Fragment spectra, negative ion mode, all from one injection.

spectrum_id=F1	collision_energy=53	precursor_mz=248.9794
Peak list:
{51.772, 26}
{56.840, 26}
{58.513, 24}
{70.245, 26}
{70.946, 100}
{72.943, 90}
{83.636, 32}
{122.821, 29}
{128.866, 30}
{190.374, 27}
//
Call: Reads as inorganic or metal-containing ion. This scan alone may not settle the call. (p = 0.78). Eluted at 9.8 min.

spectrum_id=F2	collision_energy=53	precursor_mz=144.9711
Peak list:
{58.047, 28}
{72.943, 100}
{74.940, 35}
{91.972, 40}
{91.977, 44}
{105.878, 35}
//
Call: Reads as inorganic or metal-containing ion. (p = 0.80). Eluted at 9.8 min.

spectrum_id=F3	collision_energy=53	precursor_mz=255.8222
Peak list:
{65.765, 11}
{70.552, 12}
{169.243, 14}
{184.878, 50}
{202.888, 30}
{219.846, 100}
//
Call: Reads as inorganic or metal-containing ion. (p = 0.80). Eluted at 9.8 min.

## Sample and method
Source: Rattus norvegicus
Instrument: Thermo Q Exactive Orbitrap
Sample: material: serum; treatment: vehicle (saline); time: 3 weeks treatment; health: chronic social isolation (depression model); chromatography: HILIC; SeQuant ZIC-HILIC (150 x 2.1mm,5um); group: Chronic social isolation
Dataset: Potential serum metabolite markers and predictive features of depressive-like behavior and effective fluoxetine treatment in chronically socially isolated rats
